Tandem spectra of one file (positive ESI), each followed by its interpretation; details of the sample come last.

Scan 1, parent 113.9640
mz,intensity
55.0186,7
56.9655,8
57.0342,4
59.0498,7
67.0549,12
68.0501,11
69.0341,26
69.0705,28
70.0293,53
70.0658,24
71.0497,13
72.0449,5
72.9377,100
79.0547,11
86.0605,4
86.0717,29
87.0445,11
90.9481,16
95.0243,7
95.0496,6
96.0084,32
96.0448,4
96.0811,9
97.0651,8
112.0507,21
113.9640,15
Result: No confident formula. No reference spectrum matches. RT = 94 s

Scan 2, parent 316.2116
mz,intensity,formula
57.0706,18,C4H9+
67.0549,8,C5H7+
69.0705,19,C5H9+
70.0656,30,C4H8N+
72.0814,8,C4H10N+
81.0704,12,C6H9+
84.0448,19,C4H6NO+
84.0812,37,C5H10N+
84.9601,9,
85.0651,10,C5H9O+
86.0968,20,C5H12N+
95.0859,9,C7H11+
99.0444,25,C5H7O2+
102.0916,21,C5H12NO+
115.0389,11,C5H7O3+
117.0698,10,C9H9+
154.9417,9,
159.0650,26,C7H11O4+
169.9857,53,
174.0190,17,
176.0913,10,C7H14NO4+
181.9792,19,
196.9520,10,
203.9935,10,
216.1229,43,C10H18NO4+
217.1261,10,
294.0685,33,
316.2108,100,C16H30NO5+ precursor
Result: Ion formula probably C16H30NO5+. RT = 94 s.
Chance of each structure for C16H29NO5 [M+H]+: 0.30 COC(=O)CCC(=O)OCCN1C(C)(C)CC(O)CC1(C)C; 0.70 none of these

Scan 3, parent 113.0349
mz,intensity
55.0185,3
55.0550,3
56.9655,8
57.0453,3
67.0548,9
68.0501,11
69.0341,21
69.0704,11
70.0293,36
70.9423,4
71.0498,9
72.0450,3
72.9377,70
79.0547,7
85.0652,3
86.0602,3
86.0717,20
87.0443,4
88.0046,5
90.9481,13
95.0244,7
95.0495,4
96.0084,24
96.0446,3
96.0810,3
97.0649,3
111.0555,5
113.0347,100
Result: Ion formula C4H5N2O2+; adduct and structure open. RT = 95 s

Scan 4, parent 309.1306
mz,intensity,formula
56.9654,1,
60.0451,2,C2H6NO+
67.0549,4,C5H7+
69.0706,2,C5H9+
70.0657,2,C4H8N+
70.0953,2,
71.0497,2,C4H7O+
76.0220,3,
79.0546,2,C6H7+
81.0339,4,C5H5O+
81.0703,3,C6H9+
84.0450,9,C4H6NO+
84.0812,2,C5H10N+
93.0704,2,C7H9+
95.0494,3,C6H7O+
95.0858,2,C7H11+
112.0394,2,C5H6NO2+
113.0599,5,C6H9O2+
121.0285,4,C7H5O2+
130.0499,5,C5H8NO3+
137.0458,13,
167.0338,3,C8H7O4+
179.0334,2,C9H7O4+
179.0486,2,
181.9793,2,
232.0818,2,C9H14NO6+
274.0924,7,C11H16NO7+
309.1303,100,C11H21N2O8+ precursor
Result: Ion formula probably C11H21N2O8+. This spectrum alone may not be enough to confirm it. RT = 96 s

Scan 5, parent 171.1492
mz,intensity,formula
55.0549,22,C4H7+
56.9655,13,
67.0549,15,C5H7+
69.0705,17,C5H9+
70.0293,14,C3H4NO+
72.0449,50,C3H6NO+
79.0548,13,C6H7+
81.0704,17,C6H9+
83.0860,20,C6H11+
84.9601,13,
88.9531,17,
89.0713,43,C3H9N2O+
89.9402,30,
90.9036,33,
92.0498,17,C6H6N+
93.0577,30,C6H7N+•
107.9507,18,
111.0443,14,
122.0193,17,
126.0913,100,C7H12NO+
128.9509,34,
130.9664,55,
131.9298,46,
148.9770,34,
149.9402,27,
150.0141,17,
154.9413,14,
171.1492,54,C9H19N2O+ precursor
Result: Ion C9H19N2O+, likely [M+H]+ of C9H18N2O; structure open. This scan alone may not settle the call. RT = 96 s

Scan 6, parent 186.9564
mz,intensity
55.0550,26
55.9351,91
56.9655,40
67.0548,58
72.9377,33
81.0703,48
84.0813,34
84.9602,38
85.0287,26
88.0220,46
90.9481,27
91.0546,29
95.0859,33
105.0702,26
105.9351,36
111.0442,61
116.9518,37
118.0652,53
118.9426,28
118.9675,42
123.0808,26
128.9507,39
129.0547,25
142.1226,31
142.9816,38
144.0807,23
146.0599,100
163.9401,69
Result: Probably not a sample metabolite as such: iron adduct ion, FeC4H5NO4+. RT = 96 s

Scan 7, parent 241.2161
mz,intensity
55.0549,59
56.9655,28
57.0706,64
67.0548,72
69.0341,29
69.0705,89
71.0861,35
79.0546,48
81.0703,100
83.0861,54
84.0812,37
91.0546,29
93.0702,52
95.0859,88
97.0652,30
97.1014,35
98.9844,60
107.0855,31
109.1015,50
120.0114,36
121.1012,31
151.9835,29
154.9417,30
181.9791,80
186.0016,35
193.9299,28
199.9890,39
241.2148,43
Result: Small ions: 109.1015 C8H13+, 97.1014 C7H13+, 97.0652 C6H9O+, 95.0859 C7H11+, 83.0861 C6H11+, 81.0703 C6H9+, 71.0861 C5H11+, 69.0705 C5H9+, 69.0341 C4H5O+, 67.0548 C5H7+, 57.0706 C4H9+, 55.0549 C4H7+. No confident formula. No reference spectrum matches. RT = 96 s

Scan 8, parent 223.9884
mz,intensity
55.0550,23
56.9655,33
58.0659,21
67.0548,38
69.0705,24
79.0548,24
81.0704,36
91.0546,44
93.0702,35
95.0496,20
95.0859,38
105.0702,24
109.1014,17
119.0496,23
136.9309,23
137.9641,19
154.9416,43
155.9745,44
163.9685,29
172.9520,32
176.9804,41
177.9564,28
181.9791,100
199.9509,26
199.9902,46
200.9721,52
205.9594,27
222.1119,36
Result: Likely inorganic or metal-containing ion. This scan alone may not settle the call. RT = 96 s

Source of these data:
Species: Mus musculus
MS platform: Q Exactive
Treatment: vehicle
Method: C8 column, positive mode, Q Exactive
Latitude and longitude as deposited: 35.19 N, 97.44 W
Material: heart slices
Extract: methanol-water (1:1)
Project: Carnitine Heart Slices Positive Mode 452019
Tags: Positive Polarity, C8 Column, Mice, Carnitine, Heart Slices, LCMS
